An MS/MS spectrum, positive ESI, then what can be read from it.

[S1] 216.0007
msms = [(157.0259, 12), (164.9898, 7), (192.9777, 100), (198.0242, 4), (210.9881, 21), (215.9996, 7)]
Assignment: Reads as inorganic or metal-containing ion. Elutes at 35 s.

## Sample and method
Source given for the study: environmental samples
MS platform: Q Exactive
Study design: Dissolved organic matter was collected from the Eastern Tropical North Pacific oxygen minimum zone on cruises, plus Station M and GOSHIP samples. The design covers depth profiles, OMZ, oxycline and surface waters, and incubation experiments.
Extract: solid phase extraction (PPL), methanol
Material: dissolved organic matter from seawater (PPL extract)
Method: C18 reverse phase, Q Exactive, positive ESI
Study: Lab ETNP 2017 and 2018
Tags: DOM, marine metabolomes
